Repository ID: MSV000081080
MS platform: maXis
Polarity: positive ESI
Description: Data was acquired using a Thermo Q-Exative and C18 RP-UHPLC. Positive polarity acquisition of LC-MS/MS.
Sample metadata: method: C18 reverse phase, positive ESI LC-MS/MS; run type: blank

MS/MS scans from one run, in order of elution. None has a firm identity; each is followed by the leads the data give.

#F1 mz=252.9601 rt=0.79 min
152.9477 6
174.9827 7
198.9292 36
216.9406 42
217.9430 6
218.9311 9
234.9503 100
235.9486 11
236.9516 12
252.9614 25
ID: Reads as inorganic or metal-containing ion. Estimated probability 0.80.

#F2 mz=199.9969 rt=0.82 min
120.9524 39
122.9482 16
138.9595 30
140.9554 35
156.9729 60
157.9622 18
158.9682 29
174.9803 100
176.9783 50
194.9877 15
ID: Reads as inorganic or metal-containing ion. A better scan would help confirm this. Estimated probability 0.78.

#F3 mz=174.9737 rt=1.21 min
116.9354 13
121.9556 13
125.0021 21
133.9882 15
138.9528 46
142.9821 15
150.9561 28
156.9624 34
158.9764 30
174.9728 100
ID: Neutral losses: H2O to 156.9624, 2 H2O to 138.9528.

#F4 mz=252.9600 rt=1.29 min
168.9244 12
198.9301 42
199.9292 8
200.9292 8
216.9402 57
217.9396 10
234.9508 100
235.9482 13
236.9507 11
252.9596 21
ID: Reads as inorganic or metal-containing ion. A better scan would help confirm this. Estimated probability 0.71.

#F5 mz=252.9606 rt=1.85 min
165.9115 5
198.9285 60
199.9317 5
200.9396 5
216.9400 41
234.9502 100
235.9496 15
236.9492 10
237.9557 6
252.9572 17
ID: Reads as inorganic or metal-containing ion. Estimated probability 0.80.

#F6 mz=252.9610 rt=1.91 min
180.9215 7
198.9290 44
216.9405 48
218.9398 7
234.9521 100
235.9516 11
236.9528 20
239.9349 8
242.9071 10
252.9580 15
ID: Reads as inorganic or metal-containing ion. Estimated probability 0.80.

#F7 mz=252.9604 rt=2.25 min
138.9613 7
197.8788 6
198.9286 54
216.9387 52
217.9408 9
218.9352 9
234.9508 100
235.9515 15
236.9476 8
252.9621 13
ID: Reads as inorganic or metal-containing ion. A better scan would help confirm this. Estimated probability 0.77.

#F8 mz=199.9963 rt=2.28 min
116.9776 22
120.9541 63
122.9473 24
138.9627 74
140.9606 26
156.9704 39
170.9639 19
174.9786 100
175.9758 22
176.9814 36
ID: Reads as inorganic or metal-containing ion. A better scan would help confirm this. Estimated probability 0.78.

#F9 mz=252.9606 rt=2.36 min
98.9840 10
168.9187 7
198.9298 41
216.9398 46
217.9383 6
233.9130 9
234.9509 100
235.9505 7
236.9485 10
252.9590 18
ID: Neutral losses: H2O to 234.9509, 2 H2O to 216.9398, 3 H2O to 198.9298.

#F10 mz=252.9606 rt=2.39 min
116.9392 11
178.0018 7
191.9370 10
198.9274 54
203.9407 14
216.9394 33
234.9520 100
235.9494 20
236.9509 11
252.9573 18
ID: Neutral losses: 2 H2O to 216.9394, 3 H2O to 198.9274. Formula candidates: C9H6BrN2O2+, score 0.28.

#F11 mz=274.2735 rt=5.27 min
88.0757 7 C4H10NO+
98.9864 2
102.0916 6 C5H12NO+
106.0866 14 C4H12NO2+
212.2380 3 C14H30N+
230.2458 11 C14H32NO+
234.9512 4
256.2621 25 C16H34NO+
257.2655 6
274.2732 100 C16H36NO2+ precursor
ID: Ion formula C16H36NO2+; adduct and structure open. Estimated probability 0.98.
Structure candidates, most likely first: Palmitic acid, CCCCCCCCCCCCCCCC(=O)O as [M+NH4]+ (0.26); Lauryldiethanolamine, CCCCCCCCCCCCN(CCO)CCO as [M+H]+ (0.19); not listed (0.55)

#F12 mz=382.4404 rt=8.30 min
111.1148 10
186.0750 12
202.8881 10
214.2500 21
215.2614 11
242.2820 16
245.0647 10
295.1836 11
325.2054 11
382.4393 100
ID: Ion formula probably C26H56N+.

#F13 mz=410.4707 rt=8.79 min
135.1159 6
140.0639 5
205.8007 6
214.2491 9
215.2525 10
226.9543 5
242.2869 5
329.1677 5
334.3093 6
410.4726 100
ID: Ion formula probably C28H60N+. A better scan would help confirm this.

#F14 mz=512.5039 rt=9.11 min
217.1967 8 C16H25+
224.1304 8
228.2314 8 C14H30NO+
229.0921 8
256.2635 87 C16H34NO+
257.2677 18
283.2609 100 C18H35O2+
284.2647 27
311.2952 12 C20H39O2+
512.5032 50 C32H66NO3+ precursor
ID: Ion formula probably C32H66NO3+. Estimated probability 0.83.

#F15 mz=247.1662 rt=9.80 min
83.0678 8
107.0586 22
124.0866 100 C6H10N3+
125.0917 14
148.0859 43 C8H10N3+
151.0980 11 C7H11N4+
165.1105 11
166.1156 8
174.0720 8
218.0882 9
ID: Ion formula C12H19N6+; adduct and structure open. A better scan would help confirm this. Estimated probability 0.92.

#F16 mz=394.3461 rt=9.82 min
106.0674 1
134.0966 20 C9H12N+
135.1006 2
158.9607 1
206.1128 1
252.1730 1
322.2528 4 C23H32N+
323.2589 4
355.2491 1
394.3466 100 C28H44N+ precursor
ID: Likely DODPA, CC(C)(C)CC(C)(C)c1ccc(Nc2ccc(C(C)(C)CC(C)(C)C)cc2)cc1 (C28H43N, [M+H]+). Likely class: Benzene and substituted derivatives. Estimated probability 0.70.
Structure candidates for C28H43N [M+H]+, most likely first: DODPA, CC(C)(C)CC(C)(C)c1ccc(Nc2ccc(C(C)(C)CC(C)(C)C)cc2)cc1 (0.70); CCCCCC(C)(C)c1ccc(Nc2ccc(C(C)(C)CCCCC)cc2)cc1 (0.12); CCC(C)(C)C(C)(C)c1ccc(Nc2ccc(C(C)(C)C(C)(C)CC)cc2)cc1 (0.04); not listed (0.14)

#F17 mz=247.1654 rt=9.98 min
83.0615 9 C4H7N2+
88.0766 7
107.0614 12 C6H7N2+
124.0863 100 C6H10N3+
125.0937 7
148.0872 18 C8H10N3+
149.0671 6
163.1033 7
165.1112 10
190.0907 9
ID: Ion formula probably C12H19N6+. A better scan would help confirm this. Estimated probability 0.85.

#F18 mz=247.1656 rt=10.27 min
107.0597 13 C6H7N2+
108.0640 7
124.0868 100 C6H10N3+
125.0866 7
135.1113 12
140.0568 8
148.0843 23
175.1884 9
205.1083 8
221.1283 8
ID: Ion formula probably C12H19N6+. A better scan would help confirm this. Estimated probability 0.90.

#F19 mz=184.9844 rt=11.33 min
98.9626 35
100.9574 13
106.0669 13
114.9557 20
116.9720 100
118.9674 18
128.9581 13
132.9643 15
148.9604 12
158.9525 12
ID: Reads as inorganic or metal-containing ion. Estimated probability 0.80.

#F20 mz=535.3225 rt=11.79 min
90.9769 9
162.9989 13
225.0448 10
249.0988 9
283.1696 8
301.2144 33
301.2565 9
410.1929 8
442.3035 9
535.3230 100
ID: Unassigned.

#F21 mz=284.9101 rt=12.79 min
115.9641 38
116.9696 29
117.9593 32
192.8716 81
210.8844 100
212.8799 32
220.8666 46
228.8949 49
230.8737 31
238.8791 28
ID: Reads as inorganic or metal-containing ion. A better scan would help confirm this. Estimated probability 0.76.

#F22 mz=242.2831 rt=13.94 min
100.1111 46 C6H14N+
116.9648 10
128.1404 9
142.1583 100 C9H20N+
174.8618 10
184.2055 33 C12H26N+
187.2205 20
198.2170 17
199.0042 13
242.2841 78 C16H36N+ precursor
ID: Ion formula C16H36N+; adduct and structure open. Likely class: Organonitrogen compounds. A better scan would help confirm this. Estimated probability 0.97.

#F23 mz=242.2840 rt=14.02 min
100.1129 38 C6H14N+
101.1154 3
128.1432 10 C8H18N+
130.1595 15 C8H20N+
142.1591 100 C9H20N+
143.1626 8
184.2046 22 C12H26N+
186.2213 50 C12H28N+
187.2241 6
242.2836 77 C16H36N+ precursor
ID: Likely Tetrabutylammonium, CCCC[N+](CCCC)(CCCC)CCCC (C16H36N, [M]+). Likely class: Organonitrogen compounds. Estimated probability 0.81.
Structure candidates for C16H36N [M]+, most likely first: Tetrabutylammonium, CCCC[N+](CCCC)(CCCC)CCCC (0.81); not listed (0.19)
